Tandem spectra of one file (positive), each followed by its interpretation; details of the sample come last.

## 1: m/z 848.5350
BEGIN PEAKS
57.070 ... 5 C4H9+
67.054 ... 6 C5H7+
71.086 ... 4
81.070 ... 8 C6H9+
85.102 ... 3
86.096 ... 48 C5H12N+
95.085 ... 7 C7H11+
109.101 ... 5 C8H13+
146.982 ... 100 C2H5NaO4P+
184.073 ... 18
575.503 ... 5
597.484 ... 14
598.488 ... 6
721.479 ... 7
722.490 ... 3
780.549 ... 12
781.569 ... 4
END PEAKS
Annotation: Ion formula probably C45H80NNaO10P+. Another ion of the same compound would help confirm this. Elutes at 405 s.

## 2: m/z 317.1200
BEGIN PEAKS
55.018 ... 12 C3H3O+
85.032 ... 3
90.052 ... 3
90.977 ... 4
113.060 ... 100 C6H9O2+
114.064 ... 4
195.877 ... 3
264.978 ... 3
284.268 ... 4
317.119 ... 99 C12H22NaO8+ precursor
END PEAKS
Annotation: Ion formula probably C12H22NaO8+. Another ion of the same compound would help confirm this. Elutes at 406 s.

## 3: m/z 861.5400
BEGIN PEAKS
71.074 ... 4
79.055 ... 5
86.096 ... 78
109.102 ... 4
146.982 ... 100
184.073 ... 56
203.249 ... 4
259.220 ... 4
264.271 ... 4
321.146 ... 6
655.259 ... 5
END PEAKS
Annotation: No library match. No confident formula. Low-mass fragments fit 86.096 C5H12N+, 79.055 C6H7+. Elutes at 407 s.

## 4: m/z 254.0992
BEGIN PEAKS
69.071 ... 3
86.061 ... 3
87.044 ... 51 C4H7O2+
172.076 ... 3
172.097 ... 100 C8H14NO3+
173.101 ... 11
194.082 ... 6 C10H12NO3+
254.100 ... 14 C10H17NNaO5+ precursor
END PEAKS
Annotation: [M+Na]+ of C10H17NO5; best candidate, uncertain: 2-[acetyl(2-acetyloxyethyl)amino]ethyl acetate, CC(=O)OCCN(CCOC(C)=O)C(C)=O. Likely class: Carboxylic acids and derivatives. Elutes at 411 s.
Candidates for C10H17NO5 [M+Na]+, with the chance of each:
- 2-[acetyl(2-acetyloxyethyl)amino]ethyl acetate, CC(=O)OCCN(CCOC(C)=O)C(C)=O (0.65)
- other (0.35)

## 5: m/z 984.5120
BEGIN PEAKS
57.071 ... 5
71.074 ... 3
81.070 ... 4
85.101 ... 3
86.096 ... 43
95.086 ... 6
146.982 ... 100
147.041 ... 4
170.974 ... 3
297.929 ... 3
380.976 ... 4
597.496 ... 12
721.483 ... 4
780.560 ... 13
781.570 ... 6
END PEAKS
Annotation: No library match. No confident formula. Low-mass fragments fit 95.086 C7H11+, 86.096 C5H12N+. Elutes at 411 s.

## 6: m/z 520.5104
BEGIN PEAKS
55.055 ... 13 C4H7+
57.071 ... 23 C4H9+
67.055 ... 10 C5H7+
69.071 ... 28 C5H9+
71.086 ... 7 C5H11+
79.055 ... 21 C6H7+
81.071 ... 25 C6H9+
83.086 ... 12 C6H11+
93.070 ... 12 C7H9+
95.086 ... 22 C7H11+
97.102 ... 20 C7H13+
107.086 ... 6 C8H11+
121.102 ... 10 C9H13+
256.266 ... 7
264.271 ... 21
280.263 ... 48 C18H34NO+
281.269 ... 9
302.684 ... 7
326.187 ... 6
480.513 ... 100
481.525 ... 25
502.498 ... 64 C34H64NO+
503.511 ... 25
520.516 ... 32
END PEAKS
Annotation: Ion formula probably C34H66NO2+. This scan alone may not settle the call. Elutes at 412 s.

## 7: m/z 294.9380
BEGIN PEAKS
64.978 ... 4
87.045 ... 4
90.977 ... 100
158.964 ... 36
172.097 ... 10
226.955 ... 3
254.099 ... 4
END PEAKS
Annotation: Reads as inorganic or metal-containing ion. Elutes at 415 s.

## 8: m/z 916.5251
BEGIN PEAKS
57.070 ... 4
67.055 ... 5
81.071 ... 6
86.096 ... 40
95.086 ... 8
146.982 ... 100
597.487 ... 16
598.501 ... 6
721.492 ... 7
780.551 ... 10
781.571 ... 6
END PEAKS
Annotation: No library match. No confident formula. Low-mass fragments fit 95.086 C7H11+, 86.096 C5H12N+, 81.071 C6H9+. Elutes at 415 s.

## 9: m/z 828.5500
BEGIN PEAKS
57.070 ... 7 C4H9+
67.054 ... 7 C5H7+
71.073 ... 5
71.086 ... 6 C5H11+
79.054 ... 5 C6H7+
81.070 ... 7 C6H9+
85.101 ... 4
86.096 ... 70 C5H12N+
87.100 ... 3
91.054 ... 6 C7H7+
93.070 ... 5 C7H9+
95.085 ... 8 C7H11+
105.070 ... 3
109.101 ... 4
119.086 ... 3
131.086 ... 4
146.982 ... 100 C2H5NaO4P+
184.073 ... 16
645.484 ... 22
646.487 ... 12
647.497 ... 7
769.474 ... 6 C43H71NaO8P+
770.478 ... 4
END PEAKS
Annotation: Likely formula C46H80NO8P ([M+Na]+, ion C46H80NNaO8P+). Elutes at 415 s.

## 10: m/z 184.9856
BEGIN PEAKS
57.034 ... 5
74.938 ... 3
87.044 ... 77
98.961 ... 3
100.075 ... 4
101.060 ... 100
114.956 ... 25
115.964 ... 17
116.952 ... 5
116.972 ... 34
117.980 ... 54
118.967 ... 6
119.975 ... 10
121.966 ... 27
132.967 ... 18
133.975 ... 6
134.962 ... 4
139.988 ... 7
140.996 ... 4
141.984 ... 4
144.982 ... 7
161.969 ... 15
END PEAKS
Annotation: Reads as inorganic or metal-containing ion. Elutes at 416 s.

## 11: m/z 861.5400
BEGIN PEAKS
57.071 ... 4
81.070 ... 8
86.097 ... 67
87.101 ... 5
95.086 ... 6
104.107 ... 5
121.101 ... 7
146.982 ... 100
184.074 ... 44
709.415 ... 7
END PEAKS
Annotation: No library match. No confident formula. Low-mass fragments fit 121.101 C9H13+, 104.107 C5H14NO+, 95.086 C7H11+, 86.097 C5H12N+, 81.070 C6H9+. Elutes at 417 s.

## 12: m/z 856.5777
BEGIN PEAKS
57.071 ... 8 C4H9+
67.055 ... 8 C5H7+
71.073 ... 4
71.086 ... 4
81.071 ... 8 C6H9+
86.096 ... 72 C5H12N+
91.055 ... 7 C7H7+
93.070 ... 7 C7H9+
95.086 ... 10 C7H11+
146.982 ... 100 C2H5NaO4P+
184.073 ... 41
673.513 ... 23
674.519 ... 13
END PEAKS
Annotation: A weak lead: PC 40:6, C48H84NO8P, [M+Na]+. Elutes at 421 s.

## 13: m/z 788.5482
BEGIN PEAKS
86.096 ... 21 C5H12N+
125.000 ... 5 C2H6O4P+
146.982 ... 17
184.073 ... 100 C5H15NO4P+
185.077 ... 8
END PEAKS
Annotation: Probably PS 36:2, C42H78NO10P, as [M+H]+. Elutes at 422 s.

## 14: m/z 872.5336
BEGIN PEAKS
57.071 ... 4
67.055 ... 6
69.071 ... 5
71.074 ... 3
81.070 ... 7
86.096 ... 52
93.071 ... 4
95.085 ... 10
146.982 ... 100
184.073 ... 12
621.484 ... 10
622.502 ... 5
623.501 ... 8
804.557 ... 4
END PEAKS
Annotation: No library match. No confident formula. Low-mass fragments fit 95.085 C7H11+, 86.096 C5H12N+, 81.070 C6H9+, 67.055 C5H7+. Elutes at 423 s.

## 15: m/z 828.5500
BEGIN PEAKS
57.070 ... 7 C4H9+
67.054 ... 6 C5H7+
71.073 ... 5
71.086 ... 5 C5H11+
79.054 ... 6 C6H7+
81.070 ... 8 C6H9+
83.086 ... 4
85.101 ... 4 C6H13+
86.096 ... 65 C5H12N+
87.100 ... 4
91.054 ... 7 C7H7+
93.070 ... 5 C7H9+
95.085 ... 8 C7H11+
105.070 ... 4 C8H9+
109.101 ... 3
131.086 ... 4
146.982 ... 100 C2H5NaO4P+
184.073 ... 17
645.484 ... 20
646.489 ... 9
647.495 ... 6
769.476 ... 4 C43H71NaO8P+
END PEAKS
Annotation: Likely formula C46H80NO8P ([M+Na]+, ion C46H80NNaO8P+). Elutes at 426 s.

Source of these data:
Organism: Homo sapiens
MS platform: Q Exactive
Preparation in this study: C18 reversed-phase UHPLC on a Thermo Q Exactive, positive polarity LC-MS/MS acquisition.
Sample: material: blood plasma; method: C18 RP-UHPLC, positive mode, Q Exactive
Project: ONR HumanStudy
